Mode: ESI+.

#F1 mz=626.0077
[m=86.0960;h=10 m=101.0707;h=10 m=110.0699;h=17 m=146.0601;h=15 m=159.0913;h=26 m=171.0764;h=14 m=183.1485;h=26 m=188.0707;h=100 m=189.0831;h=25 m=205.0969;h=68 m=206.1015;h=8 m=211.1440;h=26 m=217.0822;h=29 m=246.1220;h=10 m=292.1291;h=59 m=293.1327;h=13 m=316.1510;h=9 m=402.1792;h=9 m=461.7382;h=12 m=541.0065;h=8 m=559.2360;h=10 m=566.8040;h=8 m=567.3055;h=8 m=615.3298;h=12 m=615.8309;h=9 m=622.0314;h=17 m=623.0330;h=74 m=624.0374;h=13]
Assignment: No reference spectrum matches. Formula: undetermined. By mass alone: 159.0913 C10H11N2+, 101.0707 C4H9N2O+, 86.0960 C5H12N+. RT 277 s.

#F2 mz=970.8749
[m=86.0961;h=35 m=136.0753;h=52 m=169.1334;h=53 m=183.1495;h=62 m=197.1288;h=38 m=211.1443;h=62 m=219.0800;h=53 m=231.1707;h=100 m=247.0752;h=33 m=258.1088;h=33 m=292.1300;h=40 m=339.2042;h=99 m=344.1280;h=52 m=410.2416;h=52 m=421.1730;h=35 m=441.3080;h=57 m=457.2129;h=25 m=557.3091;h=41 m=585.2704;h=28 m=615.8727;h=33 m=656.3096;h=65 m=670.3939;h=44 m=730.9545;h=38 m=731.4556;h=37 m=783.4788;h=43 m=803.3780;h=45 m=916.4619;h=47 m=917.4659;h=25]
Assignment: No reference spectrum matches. Formula: undetermined. By mass alone: 169.1334 C9H17N2O+, 136.0753 C8H10NO+, 86.0961 C5H12N+. RT 306 s.

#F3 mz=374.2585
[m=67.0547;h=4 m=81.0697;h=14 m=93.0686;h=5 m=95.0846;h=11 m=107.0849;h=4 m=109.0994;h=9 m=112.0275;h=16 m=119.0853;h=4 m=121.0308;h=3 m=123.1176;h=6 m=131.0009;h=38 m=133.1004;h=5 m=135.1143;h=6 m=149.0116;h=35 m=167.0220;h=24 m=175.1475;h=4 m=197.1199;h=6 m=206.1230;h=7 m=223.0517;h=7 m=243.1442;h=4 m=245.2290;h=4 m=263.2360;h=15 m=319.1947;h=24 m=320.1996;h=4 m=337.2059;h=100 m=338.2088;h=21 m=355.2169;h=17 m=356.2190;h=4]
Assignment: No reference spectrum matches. Formula: undetermined. By mass alone: 95.0846 C7H11+, 81.0697 C6H9+. RT 455 s.

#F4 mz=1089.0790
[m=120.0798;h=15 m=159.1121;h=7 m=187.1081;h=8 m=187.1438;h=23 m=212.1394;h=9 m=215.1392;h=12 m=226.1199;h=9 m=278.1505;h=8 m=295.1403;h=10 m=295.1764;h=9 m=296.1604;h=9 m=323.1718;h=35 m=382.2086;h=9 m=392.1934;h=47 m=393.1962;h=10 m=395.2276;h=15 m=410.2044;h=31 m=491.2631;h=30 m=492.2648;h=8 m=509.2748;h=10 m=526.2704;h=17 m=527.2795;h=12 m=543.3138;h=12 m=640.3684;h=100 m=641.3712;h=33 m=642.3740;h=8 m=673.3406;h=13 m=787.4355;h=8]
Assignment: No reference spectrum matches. Formula: undetermined. By mass alone: 159.1121 C7H15N2O2+, 120.0798 C8H10N+. RT 289 s.

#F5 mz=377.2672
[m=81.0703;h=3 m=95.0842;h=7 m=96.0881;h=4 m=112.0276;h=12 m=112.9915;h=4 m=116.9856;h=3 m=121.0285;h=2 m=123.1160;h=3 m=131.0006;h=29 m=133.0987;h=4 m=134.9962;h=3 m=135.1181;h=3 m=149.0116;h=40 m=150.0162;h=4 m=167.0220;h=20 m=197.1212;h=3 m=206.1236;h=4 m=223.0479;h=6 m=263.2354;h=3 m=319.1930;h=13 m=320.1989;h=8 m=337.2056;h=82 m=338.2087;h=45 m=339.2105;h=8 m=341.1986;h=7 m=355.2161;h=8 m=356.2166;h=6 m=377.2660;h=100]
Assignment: The ion is C21H38NaO4+. Another ion of the same compound would help confirm this. Much of the strong signal is not assigned to this ion. RT 454 s.

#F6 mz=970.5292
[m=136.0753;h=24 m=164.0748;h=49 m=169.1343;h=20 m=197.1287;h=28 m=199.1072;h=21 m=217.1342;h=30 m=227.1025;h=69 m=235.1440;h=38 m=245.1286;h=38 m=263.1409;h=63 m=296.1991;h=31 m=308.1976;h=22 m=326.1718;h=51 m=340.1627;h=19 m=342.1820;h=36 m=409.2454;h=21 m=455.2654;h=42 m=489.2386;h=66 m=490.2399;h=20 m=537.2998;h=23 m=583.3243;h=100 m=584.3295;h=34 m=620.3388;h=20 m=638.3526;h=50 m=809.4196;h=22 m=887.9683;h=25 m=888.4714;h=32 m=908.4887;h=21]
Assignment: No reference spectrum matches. Formula: undetermined. By mass alone: 136.0753 C8H10NO+. RT 290 s.

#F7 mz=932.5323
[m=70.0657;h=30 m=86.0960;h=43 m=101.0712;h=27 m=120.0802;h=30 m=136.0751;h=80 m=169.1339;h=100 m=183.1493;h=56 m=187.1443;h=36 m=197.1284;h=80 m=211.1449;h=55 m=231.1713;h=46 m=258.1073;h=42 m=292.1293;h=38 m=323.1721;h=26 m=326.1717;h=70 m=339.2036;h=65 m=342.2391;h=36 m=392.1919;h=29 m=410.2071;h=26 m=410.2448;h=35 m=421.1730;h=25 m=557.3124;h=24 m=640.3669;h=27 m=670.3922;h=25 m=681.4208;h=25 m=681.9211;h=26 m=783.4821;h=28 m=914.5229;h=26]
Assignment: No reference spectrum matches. Formula: undetermined. By mass alone: 136.0751 C8H10NO+, 120.0802 C8H10N+, 101.0712 C4H9N2O+, 86.0960 C5H12N+. RT 304 s.

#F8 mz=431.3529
[m=123.0787;h=5 m=151.0745;h=100(C9H11O2+) m=152.0793;h=7 m=311.2960;h=51 m=312.2966;h=9 m=337.2041;h=13]
Assignment: Likely formula C28H46O3 ([M+H]+, ion C28H47O3+). Class: Prenol lipids. This scan alone may not settle the call. Estimated probability 0.79. RT 467 s.
Ranked candidates for C28H46O3 [M+H]+: Cc1c(O)cc2c(c1C)OC(C)(C(=O)CCC(C)CCCC(C)CCCC(C)C)CC2 (in silico) (7%); Cc1c(O)cc2c(c1C)OC(C)(CCCC(C)CCCC(C)CCCC(C)C)CC2=O (4%); none of these (89%)

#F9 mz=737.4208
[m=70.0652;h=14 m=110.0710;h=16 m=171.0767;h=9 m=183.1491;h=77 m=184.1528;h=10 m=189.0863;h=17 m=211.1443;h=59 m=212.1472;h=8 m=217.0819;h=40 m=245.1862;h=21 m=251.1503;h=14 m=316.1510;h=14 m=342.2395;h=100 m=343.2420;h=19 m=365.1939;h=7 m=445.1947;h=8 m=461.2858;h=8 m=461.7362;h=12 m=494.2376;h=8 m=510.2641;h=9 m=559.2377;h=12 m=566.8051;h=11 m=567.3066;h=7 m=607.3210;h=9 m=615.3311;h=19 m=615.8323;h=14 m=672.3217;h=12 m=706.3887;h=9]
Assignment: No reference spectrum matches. Formula: undetermined. By mass alone: 110.0710 C5H8N3+, 70.0652 C4H8N+. RT 270 s.

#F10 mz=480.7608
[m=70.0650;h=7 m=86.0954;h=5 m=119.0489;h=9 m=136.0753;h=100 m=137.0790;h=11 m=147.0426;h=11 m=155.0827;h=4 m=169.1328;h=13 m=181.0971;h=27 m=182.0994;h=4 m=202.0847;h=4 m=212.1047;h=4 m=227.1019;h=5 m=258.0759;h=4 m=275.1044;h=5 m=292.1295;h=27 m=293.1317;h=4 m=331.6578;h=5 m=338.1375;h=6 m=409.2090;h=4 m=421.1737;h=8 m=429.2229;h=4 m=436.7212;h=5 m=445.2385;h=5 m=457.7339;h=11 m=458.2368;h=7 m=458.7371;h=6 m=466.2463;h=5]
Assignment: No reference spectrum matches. Formula: undetermined. By mass alone: 169.1328 C9H17N2O+, 136.0753 C8H10NO+, 86.0954 C5H12N+, 70.0650 C4H8N+. RT 262 s.

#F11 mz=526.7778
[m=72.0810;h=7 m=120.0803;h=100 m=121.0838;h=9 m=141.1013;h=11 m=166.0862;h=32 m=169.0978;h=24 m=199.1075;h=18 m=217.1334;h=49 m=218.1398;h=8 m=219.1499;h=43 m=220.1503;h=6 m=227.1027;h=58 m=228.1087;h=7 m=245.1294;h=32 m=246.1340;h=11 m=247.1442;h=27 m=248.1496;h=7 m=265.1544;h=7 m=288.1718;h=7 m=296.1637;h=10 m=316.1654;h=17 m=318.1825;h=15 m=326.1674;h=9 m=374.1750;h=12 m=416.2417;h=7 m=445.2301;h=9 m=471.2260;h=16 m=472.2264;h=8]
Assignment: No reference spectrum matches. Formula: undetermined. By mass alone: 166.0862 C9H12NO2+, 120.0803 C8H10N+, 72.0810 C4H10N+. RT 269 s.

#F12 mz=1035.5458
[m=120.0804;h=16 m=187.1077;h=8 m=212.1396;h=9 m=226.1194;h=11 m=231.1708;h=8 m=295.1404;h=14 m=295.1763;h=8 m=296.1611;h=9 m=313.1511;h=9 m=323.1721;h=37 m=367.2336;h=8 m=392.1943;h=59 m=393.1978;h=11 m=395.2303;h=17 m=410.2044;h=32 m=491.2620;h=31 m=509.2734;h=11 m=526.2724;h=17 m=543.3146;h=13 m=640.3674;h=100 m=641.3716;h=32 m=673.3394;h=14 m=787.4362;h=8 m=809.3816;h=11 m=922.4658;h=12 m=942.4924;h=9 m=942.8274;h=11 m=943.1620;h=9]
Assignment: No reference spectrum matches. Formula: undetermined. By mass alone: 120.0804 C8H10N+. RT 283 s.

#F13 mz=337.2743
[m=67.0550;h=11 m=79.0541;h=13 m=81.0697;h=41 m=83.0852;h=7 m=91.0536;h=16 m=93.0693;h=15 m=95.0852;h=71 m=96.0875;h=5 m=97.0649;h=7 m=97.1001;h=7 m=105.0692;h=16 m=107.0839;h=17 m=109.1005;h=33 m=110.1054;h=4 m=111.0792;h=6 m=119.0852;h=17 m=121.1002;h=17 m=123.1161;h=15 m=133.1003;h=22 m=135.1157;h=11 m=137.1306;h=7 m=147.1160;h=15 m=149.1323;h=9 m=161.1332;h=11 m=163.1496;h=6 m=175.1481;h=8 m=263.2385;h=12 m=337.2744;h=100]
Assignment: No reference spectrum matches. Tentative formulas, best first: C21H37O3+ 0.80. If C21H37O3+: main product ions: 175.1481 C13H19+, 149.1323 C11H17+, 147.1160 C11H15+, 135.1157 C10H15+, 133.1003 C10H13+, 123.1161 C9H15+, 121.1002 C9H13+, 119.0852 C9H11+, 111.0792 C7H11O+, 109.1005 C8H13+, 105.0692 C8H9+, 97.1001 C7H13+, 97.0649 C6H9O+, 95.0852 C7H11+, 93.0693 C7H9+, 91.0536 C7H7+, 83.0852 C6H11+, 81.0697 C6H9+, 79.0541 C6H7+. RT 452 s.

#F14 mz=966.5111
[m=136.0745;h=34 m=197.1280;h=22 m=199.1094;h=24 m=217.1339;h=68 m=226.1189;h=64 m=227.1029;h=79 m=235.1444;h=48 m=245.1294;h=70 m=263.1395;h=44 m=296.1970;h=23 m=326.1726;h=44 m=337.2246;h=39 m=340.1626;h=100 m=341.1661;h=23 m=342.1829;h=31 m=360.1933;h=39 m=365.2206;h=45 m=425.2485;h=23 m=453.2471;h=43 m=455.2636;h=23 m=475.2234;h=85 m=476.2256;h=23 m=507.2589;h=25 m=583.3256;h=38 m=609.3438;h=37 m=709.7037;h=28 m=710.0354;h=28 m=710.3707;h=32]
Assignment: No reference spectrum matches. Formula: undetermined. RT 296 s.

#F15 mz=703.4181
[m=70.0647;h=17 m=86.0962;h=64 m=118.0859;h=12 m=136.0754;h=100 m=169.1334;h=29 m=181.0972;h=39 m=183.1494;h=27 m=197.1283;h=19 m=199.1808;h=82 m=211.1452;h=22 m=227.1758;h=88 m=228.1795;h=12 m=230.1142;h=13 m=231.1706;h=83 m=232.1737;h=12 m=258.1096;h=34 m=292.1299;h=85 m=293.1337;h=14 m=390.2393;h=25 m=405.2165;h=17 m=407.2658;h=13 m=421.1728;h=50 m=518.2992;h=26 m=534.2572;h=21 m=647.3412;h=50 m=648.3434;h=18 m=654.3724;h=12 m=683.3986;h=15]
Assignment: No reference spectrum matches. Formula: undetermined. By mass alone: 169.1334 C9H17N2O+, 136.0754 C8H10NO+, 118.0859 C5H12NO2+, 86.0962 C5H12N+, 70.0647 C4H8N+. RT 276 s.

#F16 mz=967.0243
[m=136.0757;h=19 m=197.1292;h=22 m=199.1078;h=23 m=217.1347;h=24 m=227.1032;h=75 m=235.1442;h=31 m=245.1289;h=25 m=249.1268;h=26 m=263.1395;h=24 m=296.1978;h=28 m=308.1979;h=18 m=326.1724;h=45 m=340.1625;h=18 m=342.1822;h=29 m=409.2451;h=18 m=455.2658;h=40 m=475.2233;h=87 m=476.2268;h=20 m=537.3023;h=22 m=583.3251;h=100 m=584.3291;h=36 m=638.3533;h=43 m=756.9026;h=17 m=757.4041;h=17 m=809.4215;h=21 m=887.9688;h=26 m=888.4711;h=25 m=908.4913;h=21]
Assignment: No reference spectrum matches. Formula: undetermined. By mass alone: 136.0757 C8H10NO+. RT 281 s.

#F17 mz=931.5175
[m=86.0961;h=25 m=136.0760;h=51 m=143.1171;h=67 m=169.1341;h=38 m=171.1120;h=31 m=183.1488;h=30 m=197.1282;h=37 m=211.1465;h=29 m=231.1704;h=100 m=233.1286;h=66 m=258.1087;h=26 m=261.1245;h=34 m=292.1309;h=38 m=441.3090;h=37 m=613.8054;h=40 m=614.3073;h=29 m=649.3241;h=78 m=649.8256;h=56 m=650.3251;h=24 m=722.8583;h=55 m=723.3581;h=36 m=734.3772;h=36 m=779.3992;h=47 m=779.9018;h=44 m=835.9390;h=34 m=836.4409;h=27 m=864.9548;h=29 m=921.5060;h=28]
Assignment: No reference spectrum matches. Formula: undetermined. By mass alone: 171.1120 C8H15N2O2+, 143.1171 C7H15N2O+, 86.0961 C5H12N+. RT 293 s.

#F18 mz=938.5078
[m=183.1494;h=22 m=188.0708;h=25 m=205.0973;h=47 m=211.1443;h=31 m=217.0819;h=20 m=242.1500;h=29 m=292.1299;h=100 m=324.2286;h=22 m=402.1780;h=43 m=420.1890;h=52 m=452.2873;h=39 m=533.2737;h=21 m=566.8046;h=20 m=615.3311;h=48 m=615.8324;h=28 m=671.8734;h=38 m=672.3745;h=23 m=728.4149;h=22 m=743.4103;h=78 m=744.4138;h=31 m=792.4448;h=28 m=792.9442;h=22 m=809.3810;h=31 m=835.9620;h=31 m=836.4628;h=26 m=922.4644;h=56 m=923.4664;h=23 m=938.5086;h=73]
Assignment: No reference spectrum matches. Formula: undetermined. Neutral losses: C6H10O4 to 792.4448. RT 277 s.

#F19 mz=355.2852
[m=67.0545;h=17(C5H7+) m=79.0542;h=13(C6H7+) m=81.0697;h=56(C6H9+) m=83.0851;h=13(C6H11+) m=91.0542;h=12(C7H7+) m=93.0689;h=27(C7H9+) m=95.0852;h=100(C7H11+) m=97.1006;h=12(C7H13+) m=105.0699;h=21(C8H9+) m=107.0855;h=26(C8H11+) m=109.1007;h=63(C8H13+) m=119.0850;h=25(C9H11+) m=121.1008;h=32(C9H13+) m=123.1165;h=36(C9H15+) m=133.1011;h=38(C10H13+) m=135.1158;h=22(C10H15+) m=137.1325;h=17(C10H17+) m=147.1164;h=34(C11H15+) m=149.1323;h=18(C11H17+) m=151.1476;h=11(C11H19+) m=161.1323;h=29(C12H17+) m=163.1478;h=22(C12H19+) m=175.1495;h=25 m=189.1624;h=11(C14H21+) m=245.2263;h=31(C18H29+) m=263.2375;h=57 m=264.2416;h=10 m=337.2726;h=17(C21H37O3+ (loss of H2O))]
Assignment: Likely formula C21H38O4 ([M+H]+, ion C21H39O4+). Estimated probability 0.95. RT 454 s.

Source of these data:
Sample origin: Mus musculus
Instrument: impact
Preparation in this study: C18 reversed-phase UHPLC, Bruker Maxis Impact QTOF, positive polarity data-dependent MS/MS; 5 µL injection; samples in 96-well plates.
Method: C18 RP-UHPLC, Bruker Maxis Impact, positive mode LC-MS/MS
Keywords: GNPS, Metabolomics, mus musculus
Accession: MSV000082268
